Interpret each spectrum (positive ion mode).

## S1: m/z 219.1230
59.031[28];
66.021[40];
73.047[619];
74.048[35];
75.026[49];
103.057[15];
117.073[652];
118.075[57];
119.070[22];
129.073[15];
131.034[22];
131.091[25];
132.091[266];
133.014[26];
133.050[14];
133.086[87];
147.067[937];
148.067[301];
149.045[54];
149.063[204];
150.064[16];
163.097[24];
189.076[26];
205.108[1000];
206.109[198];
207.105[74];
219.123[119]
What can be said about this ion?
Likely aluminium adduct ion: AlC9H22NOS+.

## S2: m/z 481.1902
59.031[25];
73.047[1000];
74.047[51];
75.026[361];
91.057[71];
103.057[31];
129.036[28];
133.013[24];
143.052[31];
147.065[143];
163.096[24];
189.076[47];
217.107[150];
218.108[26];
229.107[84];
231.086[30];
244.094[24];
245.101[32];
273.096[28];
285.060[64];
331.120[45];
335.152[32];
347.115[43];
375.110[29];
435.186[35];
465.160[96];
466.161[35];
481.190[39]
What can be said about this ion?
Likely siloxane background ion.

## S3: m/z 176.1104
56.050[19];
57.057[8];
58.067[44];
59.069[150];
72.081[16];
73.047[93];
74.043[40];
75.026[74] [C3H7S+];
84.081[10];
86.060[32] [C4H8NO+ (loss of C4H10S)];
86.097[428] [C5H12N+ (loss of C3H6OS)];
87.100[22];
91.058[8];
98.097[119] [C6H12N+ (loss of C2H6OS)];
103.021[34] [C4H7OS+ (loss of C4H11N)];
114.091[58] [C6H12NO+ (loss of C2H6S)];
130.105[44];
142.068[128] [C7H12NS+ (loss of CH6O)];
143.070[17];
146.063[20];
147.084[19];
158.100[79] [C8H16NS+ (loss of H2O)];
159.102[9];
160.079[665] [C7H14NOS+ (loss of CH4)];
161.081[60];
162.077[16];
174.095[46];
176.110[1000] [C8H18NOS+ precursor]
Best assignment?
C8H18NOS+; most likely C8H17NOS as [M+H]+. No structure assigned.

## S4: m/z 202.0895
55.018[105] [C3H3O+];
55.054[56] [C4H7+];
56.050[39] [C3H6N+];
56.062[31];
57.034[25] [C3H5O+];
57.070[24] [C4H9+];
58.029[38] [C2H4NO+];
60.045[92] [C2H6NO+];
73.047[208];
74.048[25];
75.026[89] [C3H7S+];
80.050[28] [C5H6N+];
84.045[298] [C4H6NO+];
85.048[25];
100.058[26];
112.039[25] [C5H6NO2+ (loss of C4H10S)];
116.053[138] [C5H10NS+ (loss of C4H6O2)];
117.038[25] [C5H9OS+ (loss of C4H7NO)];
120.080[41] [C8H10N+ (loss of CH6O2S)];
128.032[25];
129.037[142] [C6H9OS+ (loss of C3H7NO)];
130.040[30];
145.068[23] [C7H13OS+ (loss of C2H3NO)];
155.043[30];
174.094[41] [C8H16NOS+ (loss of CO)];
186.058[383] [C8H12NO2S+ (loss of CH4)];
187.061[37];
202.090[1000] [C9H16NO2S+ precursor]
What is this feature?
Tentative composition C9H16NO2S+.

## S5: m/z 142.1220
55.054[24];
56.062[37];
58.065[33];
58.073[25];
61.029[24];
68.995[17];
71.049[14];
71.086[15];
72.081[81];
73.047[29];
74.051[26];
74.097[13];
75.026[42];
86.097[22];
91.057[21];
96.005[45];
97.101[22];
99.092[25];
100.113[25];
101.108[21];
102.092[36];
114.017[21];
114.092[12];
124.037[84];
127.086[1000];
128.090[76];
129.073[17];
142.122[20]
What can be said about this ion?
Tentative composition C8H16NO+. Much of the strong signal is not assigned to this ion.

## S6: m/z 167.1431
55.054[245] [C4H7+];
57.070[360] [C4H9+];
69.070[278] [C5H9+ (loss of C6H10O)];
71.086[287] [C5H11+ (loss of C6H8O)];
73.047[110];
74.036[1000];
75.026[260];
75.044[193];
81.070[108] [C6H9+ (loss of C5H10O)];
83.086[283] [C6H11+ (loss of C5H8O)];
85.101[193] [C6H13+ (loss of C5H6O)];
87.044[489];
95.086[164] [C7H11+ (loss of C4H8O)];
97.065[120] [C6H9O+ (loss of C5H10)];
97.102[339] [C7H13+ (loss of C4H6O)];
101.060[115];
109.101[165] [C8H13+ (loss of C3H6O)];
111.080[115] [C7H11O+ (loss of C4H8)];
111.117[163] [C8H15+ (loss of C3H4O)];
115.076[213];
125.096[202] [C8H13O+ (loss of C3H6)];
129.091[185];
135.117[116] [C10H15+ (loss of CH4O)];
139.111[184] [C9H15O+ (loss of C2H4)];
143.107[251];
153.127[178] [C10H17O+ (loss of CH2)];
157.122[112];
167.143[119] [C11H19O+ precursor]
What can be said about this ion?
Tentative composition C11H19O+.

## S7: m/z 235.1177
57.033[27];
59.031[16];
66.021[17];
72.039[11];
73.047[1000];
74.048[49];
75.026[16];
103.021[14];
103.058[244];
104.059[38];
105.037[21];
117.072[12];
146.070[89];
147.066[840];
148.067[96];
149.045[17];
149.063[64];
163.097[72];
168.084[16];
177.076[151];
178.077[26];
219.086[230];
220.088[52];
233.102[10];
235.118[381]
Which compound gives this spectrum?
Likely siloxane background ion.

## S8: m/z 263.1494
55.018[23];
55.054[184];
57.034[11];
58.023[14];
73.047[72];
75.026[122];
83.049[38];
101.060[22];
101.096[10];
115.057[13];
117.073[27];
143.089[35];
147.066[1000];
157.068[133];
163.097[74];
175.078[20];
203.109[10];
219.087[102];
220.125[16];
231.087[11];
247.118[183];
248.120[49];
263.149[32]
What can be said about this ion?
Likely siloxane background ion.
